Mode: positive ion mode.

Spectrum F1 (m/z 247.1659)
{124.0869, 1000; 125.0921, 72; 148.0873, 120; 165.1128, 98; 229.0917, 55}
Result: Ion formula probably C12H19N6+. (p = 0.74). Observed at 7.3 min.
Peak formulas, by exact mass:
  165.1128 C8H13N4+ loss of C4H6N2
  148.0873 C8H10N3+ loss of C4H9N3
  124.0869 C6H10N3+

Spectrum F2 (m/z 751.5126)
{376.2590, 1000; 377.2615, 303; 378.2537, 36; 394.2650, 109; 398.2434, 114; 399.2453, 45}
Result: [2M+H]+ of C21H33N3O3; best candidate, uncertain: CC(C)(C)C(=O)Nc1cc(NC(=O)C(C)(C)C)cc(NC(=O)C(C)(C)C)c1. Another ion of the same compound would help confirm this. (p = 0.52). Observed at 5.6 min.

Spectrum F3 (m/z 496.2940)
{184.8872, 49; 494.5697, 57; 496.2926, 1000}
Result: Ion formula probably C28H44NNaO3P+. Another ion of the same compound would help confirm this. Observed at 8.5 min.

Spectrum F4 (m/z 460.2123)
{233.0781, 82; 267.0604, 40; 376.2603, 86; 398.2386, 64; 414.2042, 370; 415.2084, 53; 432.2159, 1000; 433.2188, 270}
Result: Mass differences fit CO to 432.2159, CH2O2 to 414.2042. Formula candidates: C20H34N3O7S+, score 0.14. Observed at 5.6 min.

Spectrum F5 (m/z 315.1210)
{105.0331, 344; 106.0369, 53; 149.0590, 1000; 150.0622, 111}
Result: [M+H]+ of C18H18O5; best candidate, uncertain: Diethylene glycol dibenzoate, O=C(OCCOCCOC(=O)c1ccccc1)c1ccccc1. A better scan would help confirm this. (p = 0.59). Observed at 7.8 min.
Chance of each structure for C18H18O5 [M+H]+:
  0.59 Diethylene glycol dibenzoate, O=C(OCCOCCOC(=O)c1ccccc1)c1ccccc1
  0.41 none of these
Peak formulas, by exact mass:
  149.0590 C9H9O2+
  105.0331 C7H5O+

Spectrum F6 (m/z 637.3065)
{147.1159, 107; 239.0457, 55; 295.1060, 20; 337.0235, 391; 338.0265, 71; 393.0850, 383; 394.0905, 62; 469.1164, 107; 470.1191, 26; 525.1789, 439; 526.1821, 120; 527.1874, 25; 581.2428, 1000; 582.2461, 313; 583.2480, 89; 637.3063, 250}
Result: Ion formula probably C33H51O8P2+. (p = 0.58). Observed at 8.2 min.
Peak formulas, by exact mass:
  637.3063 C33H51O8P2+ precursor
  581.2428 C29H43O8P2+ loss of C4H8
  525.1789 C25H35O8P2+
  469.1164 C21H27O8P2+
  393.0850 C15H23O8P2+
  147.1159 C11H15+

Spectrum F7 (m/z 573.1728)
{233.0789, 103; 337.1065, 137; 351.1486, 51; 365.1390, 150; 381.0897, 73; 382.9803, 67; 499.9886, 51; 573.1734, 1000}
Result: C30H30NaO10+; most likely C30H30O10 as [M+Na]+. No structure assigned. A better scan would help confirm this. (p = 0.71). Observed at 6.7 min.
Chance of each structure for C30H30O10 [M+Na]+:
  0.13 O=C(OCCOCCOC(=O)c1ccccc1C(=O)OCCOCCOC(=O)c1ccccc1)c1ccccc1 (in silico)
  0.87 none of these
Peak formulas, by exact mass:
  573.1734 C30H30NaO10+ precursor
  351.1486 C18H23O7+

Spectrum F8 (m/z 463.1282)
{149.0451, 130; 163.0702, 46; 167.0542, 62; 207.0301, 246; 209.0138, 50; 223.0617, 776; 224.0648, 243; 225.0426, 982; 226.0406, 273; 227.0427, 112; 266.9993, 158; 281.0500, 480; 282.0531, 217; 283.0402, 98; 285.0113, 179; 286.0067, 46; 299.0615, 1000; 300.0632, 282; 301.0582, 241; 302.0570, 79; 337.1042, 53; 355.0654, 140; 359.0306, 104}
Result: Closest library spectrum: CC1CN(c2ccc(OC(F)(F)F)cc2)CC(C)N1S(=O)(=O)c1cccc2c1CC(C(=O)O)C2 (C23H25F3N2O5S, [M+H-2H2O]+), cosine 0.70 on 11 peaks; too weak to name it. Observed at 7.7 min.

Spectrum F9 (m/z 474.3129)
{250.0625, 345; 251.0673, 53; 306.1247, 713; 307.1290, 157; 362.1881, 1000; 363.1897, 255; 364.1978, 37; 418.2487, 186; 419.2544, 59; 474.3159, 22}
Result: Ion formula probably C28H45NO3P+. Likely class: Benzene and substituted derivatives. (p = 0.72). Observed at 8.5 min.
Chance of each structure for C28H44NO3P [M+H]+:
  0.18 CC(C)(C)c1ccc(OP(N)(=O)Oc2ccc(C(C)(C)C)cc2C(C)(C)C)c(C(C)(C)C)c1 (in silico)
  0.82 none of these
Peak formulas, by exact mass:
  474.3159 C28H45NO3P+ precursor
  418.2487 C24H37NO3P+ loss of C4H8
  362.1881 C20H29NO3P+
  306.1247 C16H21NO3P+
  250.0625 C12H13NO3P+

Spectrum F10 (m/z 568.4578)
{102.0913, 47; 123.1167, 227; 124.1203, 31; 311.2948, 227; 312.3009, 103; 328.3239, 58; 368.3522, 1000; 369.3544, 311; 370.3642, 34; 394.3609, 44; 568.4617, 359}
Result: C33H62NO6+; most likely C33H61NO6 as [M+H]+. No structure assigned. (p = 0.85). Observed at 7.9 min.
Chance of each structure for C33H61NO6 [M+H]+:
  0.21 CCCCCCCCCCCCCCCCCC(=O)OCCN1C(C)(C)CC(OC(=O)CCC(=O)O)CC1(C)C (in silico)
  0.79 none of these
Peak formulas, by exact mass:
  568.4617 C33H62NO6+ precursor
  368.3522 C23H46NO2+
  328.3239 C20H42NO2+
  311.2948 C20H39O2+
  123.1167 C9H15+
  102.0913 C5H12NO+

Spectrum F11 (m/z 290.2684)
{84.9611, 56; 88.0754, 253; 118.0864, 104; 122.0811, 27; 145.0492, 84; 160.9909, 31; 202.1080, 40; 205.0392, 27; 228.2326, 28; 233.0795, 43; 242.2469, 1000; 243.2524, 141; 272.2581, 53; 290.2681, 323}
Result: C16H36NO3+; most likely C16H35NO3 as [M+H]+. No structure assigned. Likely class: Organonitrogen compounds. (p = 0.80). Observed at 5.3 min.
Chance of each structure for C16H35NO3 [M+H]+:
  0.46 N,N-bis(2-hydroxyethyl)dodecan-1-amine oxide, CCCCCCCCCCCC[N+]([O-])(CCO)CCO
  0.54 none of these
Peak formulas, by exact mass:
  290.2681 C16H36NO3+ precursor
  272.2581 C16H34NO2+ loss of H2O
  242.2469 C15H32NO+ loss of CH4O2
  118.0864 C5H12NO2+
  88.0754 C4H10NO+

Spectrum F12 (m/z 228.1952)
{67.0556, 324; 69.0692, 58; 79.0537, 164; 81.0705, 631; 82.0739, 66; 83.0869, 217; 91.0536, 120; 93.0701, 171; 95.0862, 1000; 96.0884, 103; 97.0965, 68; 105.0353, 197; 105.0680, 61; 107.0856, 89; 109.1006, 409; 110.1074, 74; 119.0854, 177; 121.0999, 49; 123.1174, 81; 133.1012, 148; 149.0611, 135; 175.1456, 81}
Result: C13H26NO2+; most likely C13H22O2 as [M+NH4]+. No structure assigned. A better scan would help confirm this. (p = 0.83). Observed at 5.0 min.
Peak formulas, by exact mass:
  133.1012 C10H13+ loss of C3H13NO2
  123.1174 C9H15+
  121.0999 C9H13+
  119.0854 C9H11+
  109.1006 C8H13+
  107.0856 C8H11+
  95.0862 C7H11+
  93.0701 C7H9+
  91.0536 C7H7+
  83.0869 C6H11+
  81.0705 C6H9+
  79.0537 C6H7+
  69.0692 C5H9+
  67.0556 C5H7+

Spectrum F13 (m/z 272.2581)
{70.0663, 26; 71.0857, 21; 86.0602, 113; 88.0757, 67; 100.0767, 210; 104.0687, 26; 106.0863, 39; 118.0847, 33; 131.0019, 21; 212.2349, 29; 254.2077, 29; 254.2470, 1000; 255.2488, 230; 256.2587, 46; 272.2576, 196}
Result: C16H34NO2+; most likely C16H33NO2 as [M+H]+. No structure assigned. (p = 0.80). Observed at 5.4 min.
Chance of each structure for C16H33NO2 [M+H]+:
  0.11 CCCCCCCCCCCCN1CCOC(O)C1 (in silico)
  0.89 none of these
Peak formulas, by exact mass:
  272.2576 C16H34NO2+ precursor
  254.2470 C16H32NO+ loss of H2O
  100.0767 C5H10NO+
  88.0757 C4H10NO+
  86.0602 C4H8NO+

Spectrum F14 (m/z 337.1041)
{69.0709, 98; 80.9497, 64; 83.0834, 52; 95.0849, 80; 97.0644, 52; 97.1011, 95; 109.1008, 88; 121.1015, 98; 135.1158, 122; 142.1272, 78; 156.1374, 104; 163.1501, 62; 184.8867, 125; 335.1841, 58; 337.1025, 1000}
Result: Ion formula probably C18H18NaO5+. This spectrum alone may not be enough to confirm it. Observed at 8.6 min.

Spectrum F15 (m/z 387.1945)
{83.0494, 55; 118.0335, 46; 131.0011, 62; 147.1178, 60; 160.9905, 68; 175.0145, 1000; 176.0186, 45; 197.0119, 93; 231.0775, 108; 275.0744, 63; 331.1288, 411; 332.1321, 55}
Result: Ion formula probably C19H32O6P+. (p = 0.66). Observed at 5.7 min.
Chance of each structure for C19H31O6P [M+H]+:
  0.18 CC(C)(C)c1ccc(OP2(=O)OCC(CO)(CO)CO2)c(C(C)(C)C)c1 (in silico)
  0.82 none of these
Peak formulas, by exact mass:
  331.1288 C15H24O6P+ loss of C4H8
  231.0775 C10H16O4P+
  175.0145 C6H8O4P+
  147.1178 C11H15+
  83.0494 C5H7O+

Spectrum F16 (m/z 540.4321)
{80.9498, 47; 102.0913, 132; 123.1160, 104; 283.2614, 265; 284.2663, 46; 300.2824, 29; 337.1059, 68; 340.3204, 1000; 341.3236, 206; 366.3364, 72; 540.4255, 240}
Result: C31H58NO6+; most likely C31H57NO6 as [M+H]+. No structure assigned. Likely class: Fatty Acyls. (p = 0.81). Observed at 7.3 min.
Chance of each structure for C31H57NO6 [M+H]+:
  0.23 CCCCCCCCCCCCCCCC(=O)OCCN1C(C)(C)CC(OC(=O)CCC(=O)O)CC1(C)C (in silico)
  0.77 none of these
Peak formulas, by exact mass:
  540.4255 C31H58NO6+ precursor
  366.3364 C23H44NO2+
  340.3204 C21H42NO2+
  283.2614 C18H35O2+
  123.1160 C9H15+
  102.0913 C5H12NO+

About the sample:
Acquired on: maXis
Sample metadata: run type: blank
Study: International Space Station Swab Testing - Maxis
